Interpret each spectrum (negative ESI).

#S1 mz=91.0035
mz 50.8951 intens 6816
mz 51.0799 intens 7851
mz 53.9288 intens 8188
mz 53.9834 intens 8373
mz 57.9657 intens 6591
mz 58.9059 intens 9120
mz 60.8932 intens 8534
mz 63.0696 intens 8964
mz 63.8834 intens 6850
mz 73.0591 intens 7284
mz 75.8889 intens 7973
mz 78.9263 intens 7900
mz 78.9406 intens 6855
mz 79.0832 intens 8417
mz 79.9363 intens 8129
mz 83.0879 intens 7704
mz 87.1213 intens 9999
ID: Likely inorganic or metal-containing ion. (p = 0.65). Retention time: 3.9 min. Energy setting: 35.

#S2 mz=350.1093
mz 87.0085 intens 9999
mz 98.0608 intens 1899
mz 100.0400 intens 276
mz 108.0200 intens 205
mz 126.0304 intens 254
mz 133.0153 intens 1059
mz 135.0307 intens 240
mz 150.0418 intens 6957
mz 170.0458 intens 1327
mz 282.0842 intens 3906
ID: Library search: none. No formula scored well. Mass differences fit C6H12O6 to 170.0458. Retention time: 4.0 min. Energy setting: 35.

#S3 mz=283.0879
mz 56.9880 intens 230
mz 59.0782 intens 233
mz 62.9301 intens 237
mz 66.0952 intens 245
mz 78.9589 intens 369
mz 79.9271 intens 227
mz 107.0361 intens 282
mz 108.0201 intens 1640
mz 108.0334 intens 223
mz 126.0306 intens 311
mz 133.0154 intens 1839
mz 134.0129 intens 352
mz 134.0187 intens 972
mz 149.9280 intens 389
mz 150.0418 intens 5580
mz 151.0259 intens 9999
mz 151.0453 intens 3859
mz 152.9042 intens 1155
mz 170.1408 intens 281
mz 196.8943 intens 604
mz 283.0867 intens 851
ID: [M-H]- of C10H13N5O5; best candidate, uncertain: Guanosine, Nc1nc2c(ncn2C2OC(CO)C(O)C2O)c(=O)[nH]1. Class: Purine nucleosides. What was isolated is the M+1 isotope of that ion. (p = 0.61). Retention time: 4.0 min. Energy setting: 35.

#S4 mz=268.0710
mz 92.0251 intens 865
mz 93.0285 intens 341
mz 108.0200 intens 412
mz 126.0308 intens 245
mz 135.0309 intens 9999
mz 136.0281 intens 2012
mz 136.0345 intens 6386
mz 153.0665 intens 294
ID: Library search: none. No formula scored well. The spectrum may be mixed. Retention time: 4.0 min. Energy setting: 35.

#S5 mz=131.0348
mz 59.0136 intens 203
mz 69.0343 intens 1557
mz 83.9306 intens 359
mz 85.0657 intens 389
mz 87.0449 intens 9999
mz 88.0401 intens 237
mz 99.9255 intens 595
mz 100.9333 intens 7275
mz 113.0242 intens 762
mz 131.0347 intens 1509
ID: [M-H]- of C5H8O4; best candidate, uncertain: Glutaric acid, O=C(O)CCCC(=O)O. Class: Fatty Acyls. (p = 0.58). Retention time: 4.0 min. Energy setting: 35.
Fragment ions: 69.0343 C4H5O-; 87.0449 C4H7O2-; 113.0242 C5H5O3-; 131.0347 precursor
Candidates for C5H8O4 [M-H]-, with the chance of each: Glutaric acid, O=C(O)CCCC(=O)O: 0.58; other: 0.42

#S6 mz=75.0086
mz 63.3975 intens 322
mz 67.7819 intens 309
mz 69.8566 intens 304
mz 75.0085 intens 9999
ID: The ion is C2H3O3-. A better scan would help confirm this. Retention time: 4.0 min. Energy setting: 35.

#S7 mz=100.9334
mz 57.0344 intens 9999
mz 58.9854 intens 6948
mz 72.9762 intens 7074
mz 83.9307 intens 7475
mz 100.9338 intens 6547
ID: Likely inorganic or metal-containing ion. (p = 0.65). Retention time: 4.0 min. Energy setting: 35.

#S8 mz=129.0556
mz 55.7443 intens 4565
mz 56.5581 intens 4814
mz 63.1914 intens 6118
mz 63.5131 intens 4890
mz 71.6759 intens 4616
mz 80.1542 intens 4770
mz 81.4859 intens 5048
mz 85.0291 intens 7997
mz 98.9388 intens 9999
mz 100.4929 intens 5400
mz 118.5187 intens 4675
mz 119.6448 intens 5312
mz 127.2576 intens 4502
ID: Tentative composition C6H9O3-. A better scan would help confirm this. Much of the strong signal is not assigned to this ion. Retention time: 4.0 min. Energy setting: 35.

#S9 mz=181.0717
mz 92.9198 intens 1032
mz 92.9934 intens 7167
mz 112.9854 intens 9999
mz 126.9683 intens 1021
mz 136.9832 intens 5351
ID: Tentative composition C6H13O6-. Much of the strong signal is not assigned to this ion. Retention time: 4.0 min. Energy setting: 35.

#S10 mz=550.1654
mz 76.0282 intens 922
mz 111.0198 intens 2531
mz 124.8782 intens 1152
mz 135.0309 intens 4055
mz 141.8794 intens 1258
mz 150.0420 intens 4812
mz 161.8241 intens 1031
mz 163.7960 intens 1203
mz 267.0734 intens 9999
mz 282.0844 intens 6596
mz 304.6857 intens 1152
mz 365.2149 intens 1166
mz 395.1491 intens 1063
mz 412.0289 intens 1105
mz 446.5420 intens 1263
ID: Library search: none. No formula scored well. Retention time: 4.0 min. Energy setting: 35.

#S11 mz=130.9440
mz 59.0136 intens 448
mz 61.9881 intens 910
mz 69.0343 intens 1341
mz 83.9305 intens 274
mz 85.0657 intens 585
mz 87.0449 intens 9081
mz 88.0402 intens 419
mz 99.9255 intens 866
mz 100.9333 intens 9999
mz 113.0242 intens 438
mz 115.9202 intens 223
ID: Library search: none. No formula scored well. Mass differences fit CH2O to 100.9333. The spectrum may be mixed. Retention time: 4.0 min. Energy setting: 35.

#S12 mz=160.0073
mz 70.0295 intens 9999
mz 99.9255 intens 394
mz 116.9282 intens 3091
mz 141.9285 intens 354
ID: [M-H]- of C5H7NO3S; best candidate, uncertain: 3-formyl-1,3-thiazolidine-4-carboxylic acid, O=CN1CSCC1C(=O)O. Class: Carboxylic acids and derivatives. (p = 0.54). Retention time: 4.0 min. Energy setting: 35.
Fragment ions: 70.0295 C3H4NO-
Candidates for C5H7NO3S [M-H]-, with the chance of each: 3-formyl-1,3-thiazolidine-4-carboxylic acid, O=CN1CSCC1C(=O)O: 0.54; other: 0.46

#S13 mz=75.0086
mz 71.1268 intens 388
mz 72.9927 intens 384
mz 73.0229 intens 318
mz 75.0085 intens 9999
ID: The ion is C2H3O3-. Retention time: 4.1 min. Energy setting: 35.

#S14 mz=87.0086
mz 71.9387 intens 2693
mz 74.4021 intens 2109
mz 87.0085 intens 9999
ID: The ion is C3H3O3-. May be an in-source fragment. Retention time: 4.1 min. Energy setting: 35.

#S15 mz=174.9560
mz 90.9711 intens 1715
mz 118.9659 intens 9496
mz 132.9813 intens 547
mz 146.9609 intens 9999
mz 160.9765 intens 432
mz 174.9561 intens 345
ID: Likely calcium adduct ion: CaC3H3O6-. (p = 0.89). Retention time: 4.1 min. Energy setting: 35.

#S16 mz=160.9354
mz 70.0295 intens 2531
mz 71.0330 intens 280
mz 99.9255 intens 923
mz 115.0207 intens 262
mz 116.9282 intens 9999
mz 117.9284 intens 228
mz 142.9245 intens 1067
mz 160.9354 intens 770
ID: Likely inorganic or metal-containing ion. (p = 0.80). Retention time: 4.1 min. Energy setting: 35.

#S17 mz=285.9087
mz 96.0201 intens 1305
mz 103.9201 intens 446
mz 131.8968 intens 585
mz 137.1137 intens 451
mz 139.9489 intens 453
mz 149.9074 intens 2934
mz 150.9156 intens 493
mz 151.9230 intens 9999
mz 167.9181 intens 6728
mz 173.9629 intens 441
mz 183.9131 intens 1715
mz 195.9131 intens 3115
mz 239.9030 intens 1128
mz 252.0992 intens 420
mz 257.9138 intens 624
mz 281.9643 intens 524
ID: Likely inorganic or metal-containing ion. (p = 0.80). Retention time: 4.1 min. Energy setting: 35.

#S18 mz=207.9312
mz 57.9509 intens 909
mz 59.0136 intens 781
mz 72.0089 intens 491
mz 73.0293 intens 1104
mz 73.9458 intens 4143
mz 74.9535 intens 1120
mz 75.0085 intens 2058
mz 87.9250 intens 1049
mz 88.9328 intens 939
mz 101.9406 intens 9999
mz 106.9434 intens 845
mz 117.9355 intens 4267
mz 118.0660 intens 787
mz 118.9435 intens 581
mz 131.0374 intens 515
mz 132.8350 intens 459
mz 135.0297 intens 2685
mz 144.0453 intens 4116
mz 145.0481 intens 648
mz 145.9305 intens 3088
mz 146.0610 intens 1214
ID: Likely iron adduct ion: FeC3H4O7-. (p = 0.66). Retention time: 4.1 min. Energy setting: 35.

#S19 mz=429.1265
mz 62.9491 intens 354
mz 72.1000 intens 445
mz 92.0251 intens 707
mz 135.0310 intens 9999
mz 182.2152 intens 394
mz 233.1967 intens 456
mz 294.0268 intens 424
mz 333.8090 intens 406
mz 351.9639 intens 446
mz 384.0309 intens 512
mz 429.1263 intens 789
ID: C16H21N4O10-; most likely C16H22N4O10 as [M-H]-. No structure assigned. (p = 0.73). Retention time: 4.1 min. Energy setting: 35.
Fragment ions: 92.0251 C4H2N3-; 135.0310 C5H3N4O-; 429.1263 precursor
Candidates for C16H22N4O10 [M-H]-, with the chance of each: O=c1[nH]cnc2c1ncn2C1OC(CO)C(OC2OC(CO)C(O)C(O)C2O)C1O: 0.08; O=c1[nH]cnc2c1ncn2C1OC(CO)C(O)C1OC1OC(CO)C(O)C(O)C1O: 0.04; other: 0.88

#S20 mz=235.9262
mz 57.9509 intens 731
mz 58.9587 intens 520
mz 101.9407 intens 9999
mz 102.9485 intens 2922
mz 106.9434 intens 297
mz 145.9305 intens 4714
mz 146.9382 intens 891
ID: Likely inorganic or metal-containing ion. (p = 0.80). Retention time: 4.2 min. Energy setting: 35.

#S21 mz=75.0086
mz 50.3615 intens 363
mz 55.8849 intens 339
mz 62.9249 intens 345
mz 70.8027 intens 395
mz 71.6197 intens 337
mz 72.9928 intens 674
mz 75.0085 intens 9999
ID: The ion is C2H3O3-. A better scan would help confirm this. Retention time: 4.2 min. Energy setting: 35.

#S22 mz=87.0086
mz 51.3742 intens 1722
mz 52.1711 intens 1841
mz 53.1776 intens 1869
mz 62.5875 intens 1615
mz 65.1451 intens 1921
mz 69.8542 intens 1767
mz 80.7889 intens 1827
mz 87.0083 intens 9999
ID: Tentative composition C3H3O3-. May be an in-source fragment. Much of the strong signal is not assigned to this ion. Retention time: 4.2 min. Energy setting: 35.

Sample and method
Species: Homo sapiens
Instrument: Thermo Fusion Tribrid Orbitrap
Study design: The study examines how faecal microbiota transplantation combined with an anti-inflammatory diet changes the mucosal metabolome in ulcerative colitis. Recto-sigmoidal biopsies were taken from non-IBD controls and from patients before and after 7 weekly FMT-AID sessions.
Sample: clinical group: ulcerative colitis; treatment: before FMT-AID; material: colon biopsy; sample source: Biopsy; factor: Pre-FMT
Title: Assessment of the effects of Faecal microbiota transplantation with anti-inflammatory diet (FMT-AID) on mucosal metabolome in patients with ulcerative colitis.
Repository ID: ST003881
